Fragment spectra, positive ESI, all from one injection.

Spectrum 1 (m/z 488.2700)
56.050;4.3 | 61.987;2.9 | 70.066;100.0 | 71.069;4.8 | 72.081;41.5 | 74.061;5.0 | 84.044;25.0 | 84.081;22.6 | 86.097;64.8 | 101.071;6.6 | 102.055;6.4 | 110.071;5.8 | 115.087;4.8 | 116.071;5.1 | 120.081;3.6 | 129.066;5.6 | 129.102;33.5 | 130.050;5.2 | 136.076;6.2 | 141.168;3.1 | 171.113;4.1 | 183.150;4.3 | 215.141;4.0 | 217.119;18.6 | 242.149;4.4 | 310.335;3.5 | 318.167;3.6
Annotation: Ion formula probably C21H38N5O8+. RT 2.0 min.
Fragment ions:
  217.119 C9H17N2O4+
  183.150 C10H19N2O+
  171.113 C8H15N2O2+
  136.076 C8H10NO+
  130.050 C5H8NO3+
  129.102 C6H13N2O+
  129.066 C5H9N2O2+
  116.071 C5H10NO2+
  115.087 C5H11N2O+
  110.071 C5H8N3+
  102.055 C4H8NO2+
  101.071 C4H9N2O+
  86.097 C5H12N+
  84.081 C5H10N+
  84.044 C4H6NO+
  74.061 C3H8NO+
  72.081 C4H10N+
  70.066 C4H8N+
  56.050 C3H6N+

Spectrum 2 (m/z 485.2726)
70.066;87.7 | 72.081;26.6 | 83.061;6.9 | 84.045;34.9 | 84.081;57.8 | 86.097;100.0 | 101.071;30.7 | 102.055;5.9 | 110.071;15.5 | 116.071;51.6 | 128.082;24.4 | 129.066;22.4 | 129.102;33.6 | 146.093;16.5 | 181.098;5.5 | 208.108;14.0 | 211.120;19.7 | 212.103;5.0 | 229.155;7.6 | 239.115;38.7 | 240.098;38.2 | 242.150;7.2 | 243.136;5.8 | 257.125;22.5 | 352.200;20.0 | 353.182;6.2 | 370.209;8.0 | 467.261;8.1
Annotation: C21H37N6O7+; most likely C21H36N6O7 as [M+H]+. No structure assigned. RT 2.0 min.
Fragment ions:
  467.261 C21H35N6O6+ (H2O lost)
  370.209 C16H28N5O5+
  353.182 C16H25N4O5+
  257.125 C10H17N4O4+
  243.136 C12H15N6+
  242.150 C11H20N3O3+
  240.098 C10H14N3O4+
  239.115 C10H15N4O3+
  229.155 C11H21N2O3+
  212.103 C9H14N3O3+
  211.120 C9H15N4O2+
  208.108 C10H14N3O2+
  181.098 C9H13N2O2+
  146.093 C5H12N3O2+
  129.102 C6H13N2O+
  129.066 C5H9N2O2+
  128.082 C5H10N3O+
  116.071 C5H10NO2+
  110.071 C5H8N3+
  102.055 C4H8NO2+
  101.071 C4H9N2O+
  86.097 C5H12N+
  84.081 C5H10N+
  84.045 C4H6NO+
  83.061 C4H7N2+
  72.081 C4H10N+
  70.066 C4H8N+

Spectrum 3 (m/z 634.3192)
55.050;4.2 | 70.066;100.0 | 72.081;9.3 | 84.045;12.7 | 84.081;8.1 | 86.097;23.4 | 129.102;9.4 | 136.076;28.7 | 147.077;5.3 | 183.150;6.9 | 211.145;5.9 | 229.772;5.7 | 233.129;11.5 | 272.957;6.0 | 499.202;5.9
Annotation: C29H44N7O9+; most likely C29H43N7O9 as [M+H]+. No structure assigned. This scan alone may not settle the call. RT 2.0 min.
Fragment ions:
  233.129 C13H17N2O2+
  211.145 C11H19N2O2+
  183.150 C10H19N2O+
  147.077 C5H11N2O3+
  136.076 C8H10NO+
  129.102 C6H13N2O+
  86.097 C5H12N+
  84.081 C5H10N+
  84.045 C4H6NO+
  72.081 C4H10N+
  70.066 C4H8N+
Structure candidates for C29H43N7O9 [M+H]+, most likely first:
  CC(NC(=O)C(C)NC(=O)C1CCCN1C(=O)C(CC(N)=O)NC(=O)C(N)C(C)C)C(=O)NC(Cc1ccc(O)cc1)C(=O)O (in silico) 0.14
  other 0.86

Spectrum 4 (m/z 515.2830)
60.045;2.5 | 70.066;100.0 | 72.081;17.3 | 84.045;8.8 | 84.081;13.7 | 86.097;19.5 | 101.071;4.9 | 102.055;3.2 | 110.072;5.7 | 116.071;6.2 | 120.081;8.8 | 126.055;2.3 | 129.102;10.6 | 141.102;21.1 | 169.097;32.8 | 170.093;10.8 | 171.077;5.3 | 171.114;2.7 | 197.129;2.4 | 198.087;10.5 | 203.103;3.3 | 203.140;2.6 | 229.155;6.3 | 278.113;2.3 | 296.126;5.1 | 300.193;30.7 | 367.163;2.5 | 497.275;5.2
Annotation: Ion formula probably C22H39N6O8+. Another ion of the same compound would help confirm this. RT 2.1 min.
Fragment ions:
  300.193 C14H26N3O4+
  229.155 C11H21N2O3+
  198.087 C8H12N3O3+
  171.077 C7H11N2O3+
  170.093 C7H12N3O2+
  169.097 C8H13N2O2+
  141.102 C7H13N2O+
  129.102 C6H13N2O+
  120.081 C8H10N+
  116.071 C5H10NO2+
  110.072 C5H8N3+
  101.071 C4H9N2O+
  86.097 C5H12N+
  84.081 C5H10N+
  84.045 C4H6NO+
  72.081 C4H10N+
  70.066 C4H8N+

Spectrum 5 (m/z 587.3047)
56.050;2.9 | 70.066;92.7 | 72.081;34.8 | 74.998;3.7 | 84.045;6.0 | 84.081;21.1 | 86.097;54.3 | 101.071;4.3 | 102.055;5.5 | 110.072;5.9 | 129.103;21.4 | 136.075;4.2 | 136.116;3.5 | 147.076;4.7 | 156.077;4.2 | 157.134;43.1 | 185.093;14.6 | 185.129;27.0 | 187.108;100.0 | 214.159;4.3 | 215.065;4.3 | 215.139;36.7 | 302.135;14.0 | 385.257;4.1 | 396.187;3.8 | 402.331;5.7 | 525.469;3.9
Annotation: C25H43N6O10+; most likely C25H42N6O10 as [M+H]+. No structure assigned. This scan alone may not settle the call. RT 2.1 min.
Fragment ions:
  385.257 C17H33N6O4+
  302.135 C12H20N3O6+
  215.139 C10H19N2O3+
  214.159 C15H20N+
  187.108 C8H15N2O3+
  185.129 C9H17N2O2+
  185.093 C8H13N2O3+
  157.134 C8H17N2O+
  156.077 C6H10N3O2+
  147.076 C5H11N2O3+
  136.075 C8H10NO+
  129.103 C6H13N2O+
  110.072 C5H8N3+
  102.055 C4H8NO2+
  101.071 C4H9N2O+
  86.097 C5H12N+
  84.081 C5H10N+
  84.045 C4H6NO+
  72.081 C4H10N+
  70.066 C4H8N+

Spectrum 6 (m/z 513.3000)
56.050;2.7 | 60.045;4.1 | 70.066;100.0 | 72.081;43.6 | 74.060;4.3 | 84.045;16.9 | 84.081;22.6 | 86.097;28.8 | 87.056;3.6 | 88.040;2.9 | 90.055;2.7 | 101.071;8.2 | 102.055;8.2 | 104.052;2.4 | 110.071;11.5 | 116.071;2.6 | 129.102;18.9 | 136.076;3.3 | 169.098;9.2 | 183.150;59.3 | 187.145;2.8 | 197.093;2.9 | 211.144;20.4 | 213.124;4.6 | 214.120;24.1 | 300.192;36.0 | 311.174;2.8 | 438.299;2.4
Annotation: Candidate ion formulas, none certain: C26H45N2O6S+ (96% of fragment height). Small ions: 169.098 C8H13N2O2+, 129.102 C6H13N2O+, 110.071 C5H8N3+, 102.055 C4H8NO2+, 101.071 C4H9N2O+, 86.097 C5H12N+, 84.081 C5H10N+, 84.045 C4H6NO+, 72.081 C4H10N+, 70.066 C4H8N+. RT 2.2 min.

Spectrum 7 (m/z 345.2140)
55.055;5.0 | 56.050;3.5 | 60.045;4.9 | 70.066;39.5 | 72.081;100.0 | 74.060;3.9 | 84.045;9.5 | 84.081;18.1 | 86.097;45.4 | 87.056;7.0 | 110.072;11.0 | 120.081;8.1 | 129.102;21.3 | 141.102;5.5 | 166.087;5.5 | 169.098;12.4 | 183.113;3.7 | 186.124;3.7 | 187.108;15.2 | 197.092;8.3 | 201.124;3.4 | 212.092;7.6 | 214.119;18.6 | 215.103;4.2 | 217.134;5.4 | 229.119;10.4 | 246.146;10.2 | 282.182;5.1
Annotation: C15H29N4O5+; most likely C15H28N4O5 as [M+H]+. No structure assigned. Class: Polypeptides. RT 2.2 min.
Fragment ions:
  282.182 C14H24N3O3+ (CH5NO2 lost)
  246.146 C10H20N3O4+ (C5H9NO lost)
  229.119 C10H17N2O4+
  217.134 C13H17N2O+
  215.103 C9H15N2O4+
  214.119 C9H16N3O3+
  212.092 C10H14NO4+
  197.092 C9H13N2O3+
  187.108 C8H15N2O3+
  169.098 C8H13N2O2+
  166.087 C9H12NO2+
  141.102 C7H13N2O+
  129.102 C6H13N2O+
  120.081 C8H10N+
  110.072 C5H8N3+
  87.056 C3H7N2O+
  86.097 C5H12N+
  84.081 C5H10N+
  84.045 C4H6NO+
  72.081 C4H10N+
  70.066 C4H8N+
  60.045 C2H6NO+
  55.055 C4H7+
Structure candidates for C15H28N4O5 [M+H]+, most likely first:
  Val-Asn-Ile, CCC(C)C(NC(=O)C(CC(N)=O)NC(=O)C(N)C(C)C)C(=O)O 0.15
  other 0.85

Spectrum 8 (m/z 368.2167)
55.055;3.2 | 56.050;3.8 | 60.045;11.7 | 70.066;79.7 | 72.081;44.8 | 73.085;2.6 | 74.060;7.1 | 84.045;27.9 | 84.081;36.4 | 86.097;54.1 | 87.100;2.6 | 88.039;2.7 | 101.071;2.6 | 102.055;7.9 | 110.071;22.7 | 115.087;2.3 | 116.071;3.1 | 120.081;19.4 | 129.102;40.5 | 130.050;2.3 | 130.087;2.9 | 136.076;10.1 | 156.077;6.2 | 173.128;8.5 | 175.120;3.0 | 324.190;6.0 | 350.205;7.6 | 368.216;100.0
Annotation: Candidate ion formulas, none certain: C18H30N3O5+ (91% of fragment height). Small ions: 173.128 C8H17N2O2+, 156.077 C6H10N3O2+, 136.076 C8H10NO+, 129.102 C6H13N2O+, 120.081 C8H10N+, 110.071 C5H8N3+, 102.055 C4H8NO2+, 86.097 C5H12N+, 84.081 C5H10N+, 84.045 C4H6NO+, 74.060 C3H8NO+, 72.081 C4H10N+, 70.066 C4H8N+, 60.045 C2H6NO+. RT 2.2 min.

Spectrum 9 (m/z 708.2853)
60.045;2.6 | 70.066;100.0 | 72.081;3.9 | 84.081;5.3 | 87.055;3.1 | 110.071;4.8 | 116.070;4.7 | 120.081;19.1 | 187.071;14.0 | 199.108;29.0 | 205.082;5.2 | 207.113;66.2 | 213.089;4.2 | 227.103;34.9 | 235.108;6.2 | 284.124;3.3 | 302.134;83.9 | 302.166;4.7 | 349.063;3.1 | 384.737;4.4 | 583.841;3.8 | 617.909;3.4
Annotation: Small ions: 120.081 C8H10N+, 84.081 C5H10N+, 70.066 C4H8N+. RT 2.2 min.

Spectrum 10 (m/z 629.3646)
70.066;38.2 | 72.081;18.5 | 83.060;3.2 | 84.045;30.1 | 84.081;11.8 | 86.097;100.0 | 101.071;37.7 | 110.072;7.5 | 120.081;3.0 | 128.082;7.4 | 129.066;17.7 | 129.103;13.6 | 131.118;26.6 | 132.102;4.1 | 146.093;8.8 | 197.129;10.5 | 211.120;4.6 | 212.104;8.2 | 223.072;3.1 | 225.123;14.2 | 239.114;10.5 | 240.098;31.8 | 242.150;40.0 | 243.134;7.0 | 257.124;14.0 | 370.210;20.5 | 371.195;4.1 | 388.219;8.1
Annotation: C27H49N8O9+; most likely C27H48N8O9 as [M+H]+. No structure assigned. Class: Polypeptides. RT 2.2 min.
Fragment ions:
  388.219 C16H30N5O6+
  370.210 C16H28N5O5+
  243.134 C11H19N2O4+
  242.150 C11H20N3O3+
  240.098 C10H14N3O4+
  239.114 C10H15N4O3+
  225.123 C9H15N5O2+•
  212.104 C9H14N3O3+
  211.120 C9H15N4O2+
  197.129 C10H17N2O2+
  146.093 C5H12N3O2+
  132.102 C6H14NO2+
  131.118 C6H15N2O+
  129.103 C6H13N2O+
  129.066 C5H9N2O2+
  128.082 C5H10N3O+
  110.072 C5H8N3+
  101.071 C4H9N2O+
  86.097 C5H12N+
  84.081 C5H10N+
  84.045 C4H6NO+
  72.081 C4H10N+
  70.066 C4H8N+

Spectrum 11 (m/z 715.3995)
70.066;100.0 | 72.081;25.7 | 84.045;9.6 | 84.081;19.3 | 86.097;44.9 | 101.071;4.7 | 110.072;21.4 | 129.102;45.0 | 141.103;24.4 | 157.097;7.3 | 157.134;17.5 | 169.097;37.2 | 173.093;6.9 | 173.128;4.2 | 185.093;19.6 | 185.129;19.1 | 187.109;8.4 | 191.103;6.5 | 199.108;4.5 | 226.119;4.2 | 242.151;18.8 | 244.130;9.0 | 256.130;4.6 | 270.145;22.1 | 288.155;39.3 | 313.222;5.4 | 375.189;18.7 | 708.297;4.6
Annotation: Ion formula probably C31H55N8O11+. RT 2.4 min.
Fragment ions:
  288.155 C10H20N6O4+•
  270.145 C12H20N3O4+
  256.130 C11H18N3O4+
  244.130 C10H18N3O4+
  242.151 C11H20N3O3+
  226.119 C10H16N3O3+
  199.108 C9H15N2O3+
  191.103 C7H15N2O4+
  187.109 C8H15N2O3+
  185.129 C9H17N2O2+
  185.093 C8H13N2O3+
  173.093 C7H13N2O3+
  169.097 C8H13N2O2+
  157.134 C8H17N2O+
  157.097 C7H13N2O2+
  141.103 C7H13N2O+
  129.102 C6H13N2O+
  110.072 C5H8N3+
  101.071 C4H9N2O+
  86.097 C5H12N+
  84.081 C5H10N+
  84.045 C4H6NO+
  72.081 C4H10N+
  70.066 C4H8N+
Structure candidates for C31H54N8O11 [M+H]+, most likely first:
  CC(C)CC(N)C(=O)NC(C)C(=O)NCC(=O)NC(C(=O)NC(CO)C(=O)N1CCCC1C(=O)NC(C)C(=O)NC(C(=O)O)C(C)O)C(C)C (in silico) 0.12
  other 0.88

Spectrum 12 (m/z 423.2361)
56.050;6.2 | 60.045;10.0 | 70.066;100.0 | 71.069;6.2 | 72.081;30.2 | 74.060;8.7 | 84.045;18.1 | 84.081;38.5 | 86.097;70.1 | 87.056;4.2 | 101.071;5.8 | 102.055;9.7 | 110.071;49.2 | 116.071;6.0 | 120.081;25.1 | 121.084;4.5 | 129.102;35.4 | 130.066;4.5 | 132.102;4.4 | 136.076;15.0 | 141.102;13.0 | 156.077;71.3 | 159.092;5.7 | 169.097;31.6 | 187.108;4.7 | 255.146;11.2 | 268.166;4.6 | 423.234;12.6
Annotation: C19H31N6O5+; most likely C19H30N6O5 as [M+H]+. No structure assigned. Class: Polypeptides. This scan alone may not settle the call. RT 2.4 min.
Fragment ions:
  423.234 C19H31N6O5+ (precursor)
  268.166 C13H22N3O3+
  255.146 C11H19N4O3+
  187.108 C8H15N2O3+
  169.097 C8H13N2O2+
  159.092 C10H11N2+
  156.077 C6H10N3O2+
  141.102 C7H13N2O+
  136.076 C8H10NO+
  132.102 C6H14NO2+
  130.066 C9H8N+
  129.102 C6H13N2O+
  120.081 C8H10N+
  116.071 C5H10NO2+
  110.071 C5H8N3+
  102.055 C4H8NO2+
  101.071 C4H9N2O+
  87.056 C3H7N2O+
  86.097 C5H12N+
  84.081 C5H10N+
  84.045 C4H6NO+
  74.060 C3H8NO+
  72.081 C4H10N+
  70.066 C4H8N+
  60.045 C2H6NO+
  56.050 C3H6N+
Structure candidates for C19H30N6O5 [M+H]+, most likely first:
  CC(NC(=O)C1CCCN1)C(=O)NC(C(=O)NC(Cc1cnc[nH]1)C(=O)O)C(C)C (in silico) 0.09
  CC(N)C(=O)N1CCCC1C(=O)NC(C(=O)NC(Cc1cnc[nH]1)C(=O)O)C(C)C (in silico) 0.05
  other 0.86

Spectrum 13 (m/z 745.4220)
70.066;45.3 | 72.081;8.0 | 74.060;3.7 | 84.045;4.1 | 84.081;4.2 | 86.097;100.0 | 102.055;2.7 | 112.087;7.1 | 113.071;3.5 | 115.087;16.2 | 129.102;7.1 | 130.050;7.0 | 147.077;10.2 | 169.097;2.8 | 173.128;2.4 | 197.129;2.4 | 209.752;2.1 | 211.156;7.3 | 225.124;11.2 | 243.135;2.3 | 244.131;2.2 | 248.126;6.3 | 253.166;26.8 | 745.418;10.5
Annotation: Ion formula probably C31H57N10O11+. RT 2.4 min.
Fragment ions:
  745.418 C31H57N10O11+ (precursor)
  248.126 C10H14N7O+
  225.124 C11H17N2O3+
  211.156 C10H19N4O+
  147.077 C5H11N2O3+
  130.050 C5H8NO3+
  129.102 C6H13N2O+
  115.087 C5H11N2O+
  112.087 C5H10N3+
  86.097 C5H12N+
  84.081 C5H10N+
  84.045 C4H6NO+
  72.081 C4H10N+
  70.066 C4H8N+

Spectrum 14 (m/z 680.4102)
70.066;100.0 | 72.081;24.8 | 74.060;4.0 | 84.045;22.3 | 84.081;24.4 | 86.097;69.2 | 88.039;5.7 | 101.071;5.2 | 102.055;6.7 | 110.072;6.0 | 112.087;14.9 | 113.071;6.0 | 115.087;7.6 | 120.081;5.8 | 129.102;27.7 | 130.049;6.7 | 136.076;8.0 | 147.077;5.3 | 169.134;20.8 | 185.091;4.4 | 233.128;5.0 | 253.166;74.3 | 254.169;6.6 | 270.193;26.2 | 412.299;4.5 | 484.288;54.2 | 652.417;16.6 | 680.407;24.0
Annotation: Mass differences fit CO to 652.417. Small ions: 169.134 C9H17N2O+, 147.077 C5H11N2O3+, 136.076 C8H10NO+, 130.049 C5H8NO3+, 129.102 C6H13N2O+, 120.081 C8H10N+, 115.087 C5H11N2O+, 113.071 C5H9N2O+, 112.087 C5H10N3+, 110.072 C5H8N3+, 102.055 C4H8NO2+, 101.071 C4H9N2O+, 88.039 C3H6NO2+, 86.097 C5H12N+, 84.081 C5H10N+, 84.045 C4H6NO+, 72.081 C4H10N+, 70.066 C4H8N+. RT 2.4 min.

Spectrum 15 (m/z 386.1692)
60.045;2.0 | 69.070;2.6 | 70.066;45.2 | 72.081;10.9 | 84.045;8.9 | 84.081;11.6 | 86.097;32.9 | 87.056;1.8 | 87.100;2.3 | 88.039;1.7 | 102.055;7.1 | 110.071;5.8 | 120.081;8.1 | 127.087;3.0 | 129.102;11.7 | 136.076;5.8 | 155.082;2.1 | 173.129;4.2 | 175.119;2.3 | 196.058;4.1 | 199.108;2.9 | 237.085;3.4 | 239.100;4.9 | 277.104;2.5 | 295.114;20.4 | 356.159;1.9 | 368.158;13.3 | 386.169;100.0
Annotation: Candidate ion formulas, none certain: C18H25N3NaO5+ (100% of fragment height). Mass differences fit H2O to 368.158. Small ions: 173.129 C8H17N2O2+, 136.076 C8H10NO+, 129.102 C6H13N2O+, 127.087 C6H11N2O+, 120.081 C8H10N+, 110.071 C5H8N3+, 102.055 C4H8NO2+, 86.097 C5H12N+, 84.081 C5H10N+, 84.045 C4H6NO+, 72.081 C4H10N+, 70.066 C4H8N+, 69.070 C5H9+. RT 2.5 min.

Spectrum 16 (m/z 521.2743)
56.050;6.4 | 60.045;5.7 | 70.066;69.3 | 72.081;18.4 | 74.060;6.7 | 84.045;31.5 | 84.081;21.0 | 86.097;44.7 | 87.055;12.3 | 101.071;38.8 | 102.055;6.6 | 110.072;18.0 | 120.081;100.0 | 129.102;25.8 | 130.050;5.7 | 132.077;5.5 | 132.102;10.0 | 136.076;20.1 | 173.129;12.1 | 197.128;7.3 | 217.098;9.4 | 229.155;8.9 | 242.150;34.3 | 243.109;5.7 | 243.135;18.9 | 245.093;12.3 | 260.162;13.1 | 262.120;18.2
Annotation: Small ions: 173.129 C8H17N2O2+, 136.076 C8H10NO+, 132.102 C6H14NO2+, 130.050 C5H8NO3+, 129.102 C6H13N2O+, 120.081 C8H10N+, 110.072 C5H8N3+, 102.055 C4H8NO2+, 101.071 C4H9N2O+, 87.055 C3H7N2O+, 86.097 C5H12N+, 84.081 C5H10N+, 84.045 C4H6NO+, 74.060 C3H8NO+, 72.081 C4H10N+, 70.066 C4H8N+, 60.045 C2H6NO+, 56.050 C3H6N+. RT 2.5 min.

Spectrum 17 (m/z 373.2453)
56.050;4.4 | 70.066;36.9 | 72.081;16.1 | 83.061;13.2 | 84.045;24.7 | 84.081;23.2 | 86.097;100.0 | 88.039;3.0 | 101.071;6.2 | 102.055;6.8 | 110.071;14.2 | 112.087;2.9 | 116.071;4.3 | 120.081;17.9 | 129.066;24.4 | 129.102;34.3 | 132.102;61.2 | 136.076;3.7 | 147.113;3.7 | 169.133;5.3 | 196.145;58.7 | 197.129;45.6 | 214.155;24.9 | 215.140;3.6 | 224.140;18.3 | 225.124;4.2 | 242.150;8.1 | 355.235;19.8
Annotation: [M+H]+ of C17H32N4O5; a weak lead is Gln-Leu-Ile, CCC(C)C(NC(=O)C(CC(C)C)NC(=O)C(N)CCC(N)=O)C(=O)O or something close to it. RT 2.5 min.
Fragment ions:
  355.235 C17H31N4O4+ (H2O lost)
  242.150 C11H20N3O3+
  225.124 C11H17N2O3+
  224.140 C11H18N3O2+
  214.155 C10H20N3O2+
  197.129 C10H17N2O2+
  196.145 C10H18N3O+
  169.133 C9H17N2O+
  132.102 C6H14NO2+
  129.102 C6H13N2O+
  129.066 C5H9N2O2+
  120.081 C8H10N+
  116.071 C5H10NO2+
  110.071 C5H8N3+
  102.055 C4H8NO2+
  101.071 C4H9N2O+
  86.097 C5H12N+
  84.081 C5H10N+
  84.045 C4H6NO+
  83.061 C4H7N2+
  72.081 C4H10N+
  70.066 C4H8N+
  56.050 C3H6N+
Structure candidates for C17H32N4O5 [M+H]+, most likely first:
  Gln-Ile-Leu, CCC(C)C(NC(=O)C(N)CCC(N)=O)C(=O)NC(CC(C)C)C(=O)O 0.08
  Gln-Leu-Ile, CCC(C)C(NC(=O)C(CC(C)C)NC(=O)C(N)CCC(N)=O)C(=O)O 0.05
  Gln-Leu-Leu, CC(C)CC(NC(=O)C(CC(C)C)NC(=O)C(N)CCC(N)=O)C(=O)O 0.05
  other 0.82

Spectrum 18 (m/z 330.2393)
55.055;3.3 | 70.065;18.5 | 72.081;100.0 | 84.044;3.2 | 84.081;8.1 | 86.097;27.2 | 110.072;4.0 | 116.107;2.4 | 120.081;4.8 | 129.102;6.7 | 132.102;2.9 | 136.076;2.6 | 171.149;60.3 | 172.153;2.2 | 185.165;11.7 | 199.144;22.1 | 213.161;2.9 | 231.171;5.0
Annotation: C16H32N3O4+; most likely C16H31N3O4 as [M+H]+. No structure assigned. RT 2.5 min.
Fragment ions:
  231.171 C11H23N2O3+ (C5H9NO lost)
  199.144 C10H19N2O2+
  185.165 C10H21N2O+
  171.149 C9H19N2O+
  129.102 C6H13N2O+
  120.081 C8H10N+
  110.072 C5H8N3+
  86.097 C5H12N+
  84.081 C5H10N+
  72.081 C4H10N+
  70.065 C4H8N+
Structure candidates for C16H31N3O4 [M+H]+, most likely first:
  Val-Val-Leu, CC(C)CC(NC(=O)C(NC(=O)C(N)C(C)C)C(C)C)C(=O)O 0.29
  Val-Val-Ile, CCC(C)C(NC(=O)C(NC(=O)C(N)C(C)C)C(C)C)C(=O)O 0.18
  other 0.53

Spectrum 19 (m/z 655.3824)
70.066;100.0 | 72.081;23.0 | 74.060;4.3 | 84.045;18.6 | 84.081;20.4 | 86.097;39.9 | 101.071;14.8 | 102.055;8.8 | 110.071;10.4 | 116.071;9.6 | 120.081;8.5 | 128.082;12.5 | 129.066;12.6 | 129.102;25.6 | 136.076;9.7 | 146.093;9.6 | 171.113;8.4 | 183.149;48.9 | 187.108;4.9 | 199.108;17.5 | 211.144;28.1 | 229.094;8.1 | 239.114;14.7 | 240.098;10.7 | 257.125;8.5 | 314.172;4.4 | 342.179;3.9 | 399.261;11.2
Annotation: Small ions: 171.113 C8H15N2O2+, 146.093 C5H12N3O2+, 136.076 C8H10NO+, 129.102 C6H13N2O+, 129.066 C5H9N2O2+, 128.082 C5H10N3O+, 120.081 C8H10N+, 116.071 C5H10NO2+, 110.071 C5H8N3+, 102.055 C4H8NO2+, 101.071 C4H9N2O+, 86.097 C5H12N+, 84.081 C5H10N+, 84.045 C4H6NO+, 72.081 C4H10N+, 70.066 C4H8N+. RT 2.5 min.

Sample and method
Sample origin: Mus musculus
Mass spectrometer: Q Exactive
Sample: method: reverse phase C18, positive ESI, Q Exactive; material: stomach; extract: methanol-water (1:1)
Study: ABX 3D Mouse Plates 1-16
Tags: 3DMouse
